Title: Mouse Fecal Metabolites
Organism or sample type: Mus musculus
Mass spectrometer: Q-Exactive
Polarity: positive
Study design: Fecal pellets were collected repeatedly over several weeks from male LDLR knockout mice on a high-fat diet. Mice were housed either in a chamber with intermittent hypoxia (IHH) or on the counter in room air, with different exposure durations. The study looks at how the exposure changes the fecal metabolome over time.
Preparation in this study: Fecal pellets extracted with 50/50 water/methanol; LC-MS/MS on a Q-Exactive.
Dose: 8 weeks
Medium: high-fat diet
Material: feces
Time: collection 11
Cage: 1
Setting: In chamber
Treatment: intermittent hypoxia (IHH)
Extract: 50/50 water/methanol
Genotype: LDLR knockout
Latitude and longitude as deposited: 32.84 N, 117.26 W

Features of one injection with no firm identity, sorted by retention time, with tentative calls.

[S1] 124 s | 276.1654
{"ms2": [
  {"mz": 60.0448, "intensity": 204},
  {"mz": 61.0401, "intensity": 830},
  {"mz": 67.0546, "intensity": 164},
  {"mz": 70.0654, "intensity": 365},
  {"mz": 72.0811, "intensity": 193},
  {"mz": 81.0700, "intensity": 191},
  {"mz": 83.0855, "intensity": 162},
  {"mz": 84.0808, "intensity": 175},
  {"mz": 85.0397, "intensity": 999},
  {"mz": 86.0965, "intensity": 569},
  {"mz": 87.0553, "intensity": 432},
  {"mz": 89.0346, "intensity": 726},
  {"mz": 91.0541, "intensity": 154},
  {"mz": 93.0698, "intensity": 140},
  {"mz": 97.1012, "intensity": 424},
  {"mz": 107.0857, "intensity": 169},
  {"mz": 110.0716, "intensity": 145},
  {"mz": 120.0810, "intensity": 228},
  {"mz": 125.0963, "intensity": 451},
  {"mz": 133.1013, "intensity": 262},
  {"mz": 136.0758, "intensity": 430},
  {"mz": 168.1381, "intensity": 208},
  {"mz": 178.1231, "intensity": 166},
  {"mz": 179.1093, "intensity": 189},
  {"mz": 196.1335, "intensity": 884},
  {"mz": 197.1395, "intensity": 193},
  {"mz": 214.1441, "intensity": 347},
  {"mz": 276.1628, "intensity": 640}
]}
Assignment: By mass alone: 87.0553 C3H7N2O+, 85.0397 C3H5N2O+, 72.0811 C4H10N+, 70.0654 C4H8N+, 67.0546 C5H7+, 60.0448 C2H6NO+. Possible markers: 70.0654 (proline immonium). No formula scored well. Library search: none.

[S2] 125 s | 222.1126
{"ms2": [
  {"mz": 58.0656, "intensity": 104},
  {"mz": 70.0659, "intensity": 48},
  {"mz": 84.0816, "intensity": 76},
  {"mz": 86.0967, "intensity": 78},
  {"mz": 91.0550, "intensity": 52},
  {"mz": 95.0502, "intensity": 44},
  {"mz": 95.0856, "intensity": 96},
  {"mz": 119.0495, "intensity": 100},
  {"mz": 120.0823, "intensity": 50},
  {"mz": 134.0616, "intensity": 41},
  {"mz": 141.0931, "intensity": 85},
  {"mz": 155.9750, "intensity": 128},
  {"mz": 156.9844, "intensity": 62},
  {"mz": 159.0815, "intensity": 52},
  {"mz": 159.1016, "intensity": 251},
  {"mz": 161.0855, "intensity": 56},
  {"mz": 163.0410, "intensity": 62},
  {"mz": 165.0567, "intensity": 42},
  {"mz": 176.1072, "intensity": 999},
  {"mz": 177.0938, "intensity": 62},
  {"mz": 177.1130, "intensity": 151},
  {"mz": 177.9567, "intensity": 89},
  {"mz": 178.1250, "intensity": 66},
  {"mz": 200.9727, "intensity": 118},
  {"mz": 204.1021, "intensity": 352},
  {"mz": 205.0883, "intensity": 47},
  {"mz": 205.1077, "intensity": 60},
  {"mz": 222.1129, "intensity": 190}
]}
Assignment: Likely formula C12H15NO3 ([M+H]+, ion C12H16NO3+).
Fragment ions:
m/z 222.1129 precursor
m/z 204.1021 C12H14NO2+ (H2O lost)
m/z 176.1072 C11H14NO+ (CH2O2 lost)
m/z 159.0815 C11H11O+ (CH5NO2 lost)
m/z 119.0495 C8H7O+
m/z 95.0856 C7H11+
m/z 95.0502 C6H7O+
m/z 91.0550 C7H7+
m/z 86.0967 C5H12N+
m/z 84.0816 C5H10N+
m/z 70.0659 C4H8N+
m/z 58.0656 C3H8N+

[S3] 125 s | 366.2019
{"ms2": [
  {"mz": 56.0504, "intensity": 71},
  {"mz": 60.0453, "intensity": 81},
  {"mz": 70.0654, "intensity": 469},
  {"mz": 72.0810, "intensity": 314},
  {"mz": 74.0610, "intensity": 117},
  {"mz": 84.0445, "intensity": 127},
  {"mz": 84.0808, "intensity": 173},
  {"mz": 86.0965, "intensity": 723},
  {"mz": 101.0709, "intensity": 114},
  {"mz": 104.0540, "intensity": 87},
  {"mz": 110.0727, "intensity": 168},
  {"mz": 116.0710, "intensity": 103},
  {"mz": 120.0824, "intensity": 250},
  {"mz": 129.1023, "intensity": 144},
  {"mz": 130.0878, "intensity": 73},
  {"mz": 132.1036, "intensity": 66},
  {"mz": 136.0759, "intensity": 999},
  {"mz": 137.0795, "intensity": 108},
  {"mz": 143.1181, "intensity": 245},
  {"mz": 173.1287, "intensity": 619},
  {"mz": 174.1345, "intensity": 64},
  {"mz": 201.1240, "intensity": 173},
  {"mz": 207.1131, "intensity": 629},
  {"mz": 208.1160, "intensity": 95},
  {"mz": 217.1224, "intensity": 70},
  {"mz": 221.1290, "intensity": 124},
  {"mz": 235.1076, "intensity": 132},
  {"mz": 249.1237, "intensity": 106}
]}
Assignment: [M+H]+ of C18H27N3O5; a weak lead is Ala-Tyr-Ile, CCC(C)C(NC(=O)C(Cc1ccc(O)cc1)NC(=O)C(C)N)C(=O)O or something close to it.
Fragment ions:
m/z 249.1237 C13H17N2O3+
m/z 235.1076 C12H15N2O3+
m/z 221.1290 C12H17N2O2+
m/z 217.1224 C14H17O2+
m/z 207.1131 C11H15N2O2+
m/z 201.1240 C9H17N2O3+
m/z 173.1287 C8H17N2O2+
m/z 143.1181 C7H15N2O+
m/z 136.0759 C8H10NO+
m/z 129.1023 C6H13N2O+
m/z 116.0710 C5H10NO2+
m/z 101.0709 C4H9N2O+
m/z 86.0965 C5H12N+
m/z 84.0808 C5H10N+
m/z 84.0445 C4H6NO+
m/z 74.0610 C3H8NO+
m/z 72.0810 C4H10N+
m/z 70.0654 C4H8N+
m/z 60.0453 C2H6NO+
m/z 56.0504 C3H6N+

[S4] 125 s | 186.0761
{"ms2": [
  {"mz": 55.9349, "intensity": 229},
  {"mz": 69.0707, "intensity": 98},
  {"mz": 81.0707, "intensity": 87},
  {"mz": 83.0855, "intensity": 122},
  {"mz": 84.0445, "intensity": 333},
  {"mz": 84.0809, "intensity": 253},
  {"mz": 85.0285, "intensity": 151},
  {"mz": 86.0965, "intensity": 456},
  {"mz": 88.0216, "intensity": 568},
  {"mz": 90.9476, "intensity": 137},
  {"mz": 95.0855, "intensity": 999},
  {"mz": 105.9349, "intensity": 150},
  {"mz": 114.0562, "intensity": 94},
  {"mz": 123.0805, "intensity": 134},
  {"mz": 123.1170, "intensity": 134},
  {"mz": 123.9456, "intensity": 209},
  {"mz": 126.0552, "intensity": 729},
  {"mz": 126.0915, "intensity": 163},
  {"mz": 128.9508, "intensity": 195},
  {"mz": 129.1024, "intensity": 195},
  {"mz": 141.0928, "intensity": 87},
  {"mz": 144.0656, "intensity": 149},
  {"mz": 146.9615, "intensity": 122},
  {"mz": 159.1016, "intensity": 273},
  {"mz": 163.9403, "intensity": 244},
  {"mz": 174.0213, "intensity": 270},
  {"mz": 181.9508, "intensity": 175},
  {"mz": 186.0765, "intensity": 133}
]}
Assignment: Ion formula C8H12NO4+; adduct and structure open. This scan alone may not settle the call.
Fragment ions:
m/z 186.0765 precursor
m/z 144.0656 C6H10NO3+ (C2H2O lost)
m/z 126.0552 C6H8NO2+ (C2H4O2 lost)
m/z 95.0855 C7H11+ (CHNO4 lost)
m/z 86.0965 C5H12N+ (C3O4 lost)
m/z 85.0285 C4H5O2+
m/z 84.0809 C5H10N+
m/z 84.0445 C4H6NO+
m/z 83.0855 C6H11+
m/z 81.0707 C6H9+
m/z 69.0707 C5H9+

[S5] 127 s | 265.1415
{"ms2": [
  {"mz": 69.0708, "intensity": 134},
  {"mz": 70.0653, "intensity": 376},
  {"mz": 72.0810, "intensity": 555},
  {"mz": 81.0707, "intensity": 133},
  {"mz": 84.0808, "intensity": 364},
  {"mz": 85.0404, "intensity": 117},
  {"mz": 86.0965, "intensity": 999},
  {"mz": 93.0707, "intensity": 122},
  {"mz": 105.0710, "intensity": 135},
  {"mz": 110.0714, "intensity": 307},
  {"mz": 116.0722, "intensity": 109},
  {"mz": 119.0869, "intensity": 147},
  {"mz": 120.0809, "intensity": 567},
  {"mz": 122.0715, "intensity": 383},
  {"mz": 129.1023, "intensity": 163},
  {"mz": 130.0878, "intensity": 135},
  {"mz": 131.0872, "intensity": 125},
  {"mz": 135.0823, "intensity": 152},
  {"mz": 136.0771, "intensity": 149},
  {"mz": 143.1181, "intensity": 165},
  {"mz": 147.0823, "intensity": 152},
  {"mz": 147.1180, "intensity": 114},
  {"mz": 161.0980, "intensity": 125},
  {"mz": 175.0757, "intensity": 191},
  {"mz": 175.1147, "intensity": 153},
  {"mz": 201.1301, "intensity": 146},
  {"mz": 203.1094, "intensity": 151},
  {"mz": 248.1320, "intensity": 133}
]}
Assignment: By mass alone: 120.0809 C8H10N+, 93.0707 C7H9+, 86.0965 C5H12N+, 85.0404 C3H5N2O+, 84.0808 C5H10N+, 81.0707 C6H9+, 72.0810 C4H10N+, 70.0653 C4H8N+, 69.0708 C5H9+. Possible markers: 120.0809 (phenylalanine immonium), 86.0965 (leucine or isoleucine immonium), 84.0808 (lysine or pipecolate immonium). No formula scored well. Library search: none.

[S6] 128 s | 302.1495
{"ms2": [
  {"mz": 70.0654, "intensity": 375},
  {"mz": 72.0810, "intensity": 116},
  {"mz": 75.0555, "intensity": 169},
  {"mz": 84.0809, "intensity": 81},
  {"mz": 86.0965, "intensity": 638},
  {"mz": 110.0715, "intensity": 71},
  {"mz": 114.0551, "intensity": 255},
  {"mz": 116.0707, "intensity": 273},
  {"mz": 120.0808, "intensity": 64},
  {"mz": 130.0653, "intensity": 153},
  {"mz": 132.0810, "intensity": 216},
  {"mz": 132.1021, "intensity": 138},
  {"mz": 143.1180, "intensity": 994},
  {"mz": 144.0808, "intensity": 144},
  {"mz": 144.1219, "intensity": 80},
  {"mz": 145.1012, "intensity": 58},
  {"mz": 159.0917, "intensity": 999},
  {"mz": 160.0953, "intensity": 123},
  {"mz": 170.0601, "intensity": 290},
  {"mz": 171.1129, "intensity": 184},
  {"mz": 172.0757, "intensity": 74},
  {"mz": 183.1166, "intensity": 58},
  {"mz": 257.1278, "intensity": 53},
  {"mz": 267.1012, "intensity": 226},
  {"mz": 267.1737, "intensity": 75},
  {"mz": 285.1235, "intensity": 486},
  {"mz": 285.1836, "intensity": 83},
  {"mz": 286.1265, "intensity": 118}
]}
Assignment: [M+H]+ of C16H19N3O3; probably trp-pro, NC(Cc1c[nH]c2ccccc12)C(=O)N1CCCC1C(=O)O or a near isomer. Class: Carboxylic acids and derivatives.
Fragment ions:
m/z 285.1235 C16H17N2O3+ (NH3 lost)
m/z 257.1278 C15H17N2O2+ (CH3NO lost)
m/z 183.1166 C14H15+
m/z 172.0757 C11H10NO+
m/z 171.1129 C8H15N2O2+
m/z 170.0601 C11H8NO+
m/z 159.0917 C10H11N2+
m/z 145.1012 C11H13+
m/z 144.0808 C10H10N+
m/z 143.1180 C7H15N2O+
m/z 132.1021 C6H14NO2+
m/z 132.0810 C9H10N+
m/z 130.0653 C9H8N+
m/z 120.0808 C8H10N+
m/z 116.0707 C5H10NO2+
m/z 114.0551 C5H8NO2+
m/z 110.0715 C5H8N3+
m/z 86.0965 C5H12N+
m/z 84.0809 C5H10N+
m/z 75.0555 C2H7N2O+
m/z 72.0810 C4H10N+
m/z 70.0654 C4H8N+
Candidates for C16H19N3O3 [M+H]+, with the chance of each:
trp-pro, NC(Cc1c[nH]c2ccccc12)C(=O)N1CCCC1C(=O)O, p=0.79
none of these, p=0.21

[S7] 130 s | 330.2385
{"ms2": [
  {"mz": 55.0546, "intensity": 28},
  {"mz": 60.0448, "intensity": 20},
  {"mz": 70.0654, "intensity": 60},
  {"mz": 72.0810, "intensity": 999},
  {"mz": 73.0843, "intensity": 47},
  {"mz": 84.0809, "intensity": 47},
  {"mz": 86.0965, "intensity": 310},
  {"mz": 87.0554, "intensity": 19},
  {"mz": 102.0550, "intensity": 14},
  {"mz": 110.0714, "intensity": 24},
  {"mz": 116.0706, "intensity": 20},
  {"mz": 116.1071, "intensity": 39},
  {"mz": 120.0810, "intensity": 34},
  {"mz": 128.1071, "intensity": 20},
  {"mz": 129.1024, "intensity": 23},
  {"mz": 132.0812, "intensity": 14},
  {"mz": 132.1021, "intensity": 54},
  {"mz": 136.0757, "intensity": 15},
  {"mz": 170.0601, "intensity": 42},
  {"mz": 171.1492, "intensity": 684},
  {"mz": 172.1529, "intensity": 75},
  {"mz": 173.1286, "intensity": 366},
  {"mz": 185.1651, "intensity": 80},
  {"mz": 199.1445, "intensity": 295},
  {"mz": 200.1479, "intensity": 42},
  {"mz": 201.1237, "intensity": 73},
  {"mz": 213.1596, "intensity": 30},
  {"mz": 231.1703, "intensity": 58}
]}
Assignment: Likely formula C16H31N3O4 ([M+H]+, ion C16H32N3O4+).
Fragment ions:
m/z 231.1703 C11H23N2O3+ (C5H9NO lost)
m/z 201.1237 C9H17N2O3+
m/z 199.1445 C10H19N2O2+
m/z 185.1651 C10H21N2O+
m/z 173.1286 C8H17N2O2+
m/z 171.1492 C9H19N2O+
m/z 170.0601 C11H8NO+
m/z 132.1021 C6H14NO2+
m/z 86.0965 C5H12N+
m/z 84.0809 C5H10N+
m/z 72.0810 C4H10N+
m/z 70.0654 C4H8N+
Candidates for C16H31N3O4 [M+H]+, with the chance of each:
Val-Val-Leu, CC(C)CC(NC(=O)C(NC(=O)C(N)C(C)C)C(C)C)C(=O)O, p=0.29
Val-Val-Ile, CCC(C)C(NC(=O)C(NC(=O)C(N)C(C)C)C(C)C)C(=O)O, p=0.18
none of these, p=0.53

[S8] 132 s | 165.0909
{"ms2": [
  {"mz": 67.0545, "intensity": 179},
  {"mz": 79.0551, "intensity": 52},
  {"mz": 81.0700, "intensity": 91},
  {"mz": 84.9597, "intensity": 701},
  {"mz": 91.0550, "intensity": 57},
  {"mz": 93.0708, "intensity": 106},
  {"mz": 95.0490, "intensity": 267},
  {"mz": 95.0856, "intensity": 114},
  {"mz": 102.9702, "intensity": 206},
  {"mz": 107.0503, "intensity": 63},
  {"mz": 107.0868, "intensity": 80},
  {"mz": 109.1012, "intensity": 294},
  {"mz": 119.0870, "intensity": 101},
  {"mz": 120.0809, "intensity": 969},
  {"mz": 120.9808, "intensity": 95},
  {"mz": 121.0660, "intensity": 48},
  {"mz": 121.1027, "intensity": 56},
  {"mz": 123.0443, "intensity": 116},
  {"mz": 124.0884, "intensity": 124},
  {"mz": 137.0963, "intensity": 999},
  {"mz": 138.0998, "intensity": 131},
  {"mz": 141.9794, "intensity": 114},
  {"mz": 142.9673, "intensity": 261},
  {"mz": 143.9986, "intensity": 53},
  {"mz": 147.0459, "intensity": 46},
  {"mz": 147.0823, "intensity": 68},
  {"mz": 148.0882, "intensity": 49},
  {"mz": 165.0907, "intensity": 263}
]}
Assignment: Neutral losses: CO to 137.0963, C3H6 to 123.0443. By mass alone: 120.0809 C8H10N+, 109.1012 C8H13+, 107.0503 C7H7O+, 95.0856 C7H11+, 93.0708 C7H9+, 91.0550 C7H7+, 81.0700 C6H9+, 79.0551 C6H7+, 67.0545 C5H7+. Possible markers: 120.0809 (phenylalanine immonium). No formula scored well. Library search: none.
